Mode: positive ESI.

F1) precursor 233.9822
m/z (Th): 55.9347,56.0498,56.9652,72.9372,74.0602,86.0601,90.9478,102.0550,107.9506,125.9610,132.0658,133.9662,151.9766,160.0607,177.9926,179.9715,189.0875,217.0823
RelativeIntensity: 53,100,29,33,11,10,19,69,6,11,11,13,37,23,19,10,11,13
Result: Reads as iron adduct ion (FeC6H10O6+). Elutes at 1.5 min.

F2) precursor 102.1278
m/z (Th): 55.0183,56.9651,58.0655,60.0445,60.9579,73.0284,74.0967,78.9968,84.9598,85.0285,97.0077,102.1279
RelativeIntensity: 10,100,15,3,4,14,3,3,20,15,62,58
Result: Likely formula C6H15N ([M+H]+, ion C6H16N+). Much of the strong signal is not assigned to this ion. Elutes at 1.9 min.

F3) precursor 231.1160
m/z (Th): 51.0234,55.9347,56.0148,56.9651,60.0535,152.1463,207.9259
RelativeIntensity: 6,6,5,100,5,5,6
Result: Likely inorganic or metal-containing ion. Elutes at 3.9 min.

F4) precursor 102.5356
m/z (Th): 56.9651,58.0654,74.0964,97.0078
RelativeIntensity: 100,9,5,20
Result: No formula scored well. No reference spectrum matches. Elutes at 4.4 min.

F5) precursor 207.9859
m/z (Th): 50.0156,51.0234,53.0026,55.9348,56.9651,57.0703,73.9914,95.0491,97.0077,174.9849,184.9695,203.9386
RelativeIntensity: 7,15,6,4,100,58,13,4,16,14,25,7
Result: No formula scored well. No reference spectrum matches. Elutes at 4.9 min.

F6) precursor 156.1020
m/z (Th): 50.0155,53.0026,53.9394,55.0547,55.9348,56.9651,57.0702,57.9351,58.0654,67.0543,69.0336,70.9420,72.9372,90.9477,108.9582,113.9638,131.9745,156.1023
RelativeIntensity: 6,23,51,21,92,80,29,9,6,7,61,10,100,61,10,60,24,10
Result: Composition C8H14NO2+; not identified further. This ion alone may not settle the call. Much of the strong signal is not assigned to this ion. Elutes at 5.0 min.

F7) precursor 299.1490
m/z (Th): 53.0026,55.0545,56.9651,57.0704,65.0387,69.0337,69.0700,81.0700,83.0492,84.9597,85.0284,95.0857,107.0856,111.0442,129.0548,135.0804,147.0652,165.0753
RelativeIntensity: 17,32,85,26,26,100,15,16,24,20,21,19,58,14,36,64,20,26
ann: C3HO+,C4H7+,-,C4H9+,C5H5+,C4H5O+,C5H9+,C6H9+,C5H7O+,-,C4H5O2+,C7H11+,C8H11+,C6H7O2+,C6H9O3+,C9H11O+,C6H11O4+,C6H13O5+
Result: Ion formula probably C15H23O6+. Elutes at 6.7 min.

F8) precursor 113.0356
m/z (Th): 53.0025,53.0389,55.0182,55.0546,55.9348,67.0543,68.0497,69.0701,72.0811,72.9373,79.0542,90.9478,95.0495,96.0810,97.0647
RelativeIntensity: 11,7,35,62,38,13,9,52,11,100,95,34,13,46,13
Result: By mass alone: 55.0182 C3H3O+. No formula scored well. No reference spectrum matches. Elutes at 8.0 min.

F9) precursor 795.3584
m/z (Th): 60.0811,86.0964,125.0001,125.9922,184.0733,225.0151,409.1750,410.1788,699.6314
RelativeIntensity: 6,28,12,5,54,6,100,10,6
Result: By mass alone: 86.0964 C5H12N+, 60.0811 C3H10N+. No formula scored well. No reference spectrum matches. Elutes at 10.9 min.

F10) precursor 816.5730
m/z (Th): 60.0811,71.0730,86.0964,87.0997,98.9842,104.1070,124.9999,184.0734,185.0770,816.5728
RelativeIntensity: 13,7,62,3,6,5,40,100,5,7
ann: C3H10N+,-,C5H12N+,-,H4O4P+,C5H14NO+,C2H6O4P+,C5H15NO4P+,-,C44H83NO10P+ (precursor)
Result: Ion formula probably C44H83NO10P+. Class: Glycerophospholipids. Elutes at 13.4 min.

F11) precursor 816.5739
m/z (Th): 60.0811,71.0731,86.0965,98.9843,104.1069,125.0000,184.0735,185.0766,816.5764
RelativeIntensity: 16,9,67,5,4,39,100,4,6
ann: C3H10N+,-,C5H12N+,H4O4P+,C5H14NO+,C2H6O4P+,C5H15NO4P+,-,C44H83NO10P+ (precursor)
Result: Ion formula probably C44H83NO10P+. Class: Glycerophospholipids. Elutes at 13.9 min.

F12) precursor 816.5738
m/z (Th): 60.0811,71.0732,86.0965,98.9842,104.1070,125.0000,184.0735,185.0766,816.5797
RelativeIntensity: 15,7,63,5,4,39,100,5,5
ann: C3H10N+,-,C5H12N+,H4O4P+,-,C2H6O4P+,C5H15NO4P+,-,C44H83NO10P+ (precursor)
Result: Ion formula probably C44H83NO10P+. Class: Glycerophospholipids. Elutes at 14.3 min.

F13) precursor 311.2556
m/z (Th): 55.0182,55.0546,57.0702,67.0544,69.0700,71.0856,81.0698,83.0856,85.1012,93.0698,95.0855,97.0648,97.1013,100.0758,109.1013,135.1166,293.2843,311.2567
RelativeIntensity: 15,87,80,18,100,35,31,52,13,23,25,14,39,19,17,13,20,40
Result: By mass alone: 109.1013 C8H13+, 100.0758 C5H10NO+, 97.1013 C7H13+, 97.0648 C6H9O+, 95.0855 C7H11+, 93.0698 C7H9+, 85.1012 C6H13+, 83.0856 C6H11+, 81.0698 C6H9+, 71.0856 C5H11+, 69.0700 C5H9+, 67.0544 C5H7+, 57.0702 C4H9+, 55.0546 C4H7+, 55.0182 C3H3O+. No formula scored well. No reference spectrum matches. Elutes at 15.1 min.

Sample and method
Sample origin: Homo sapiens
MS platform: Q Exactive
Study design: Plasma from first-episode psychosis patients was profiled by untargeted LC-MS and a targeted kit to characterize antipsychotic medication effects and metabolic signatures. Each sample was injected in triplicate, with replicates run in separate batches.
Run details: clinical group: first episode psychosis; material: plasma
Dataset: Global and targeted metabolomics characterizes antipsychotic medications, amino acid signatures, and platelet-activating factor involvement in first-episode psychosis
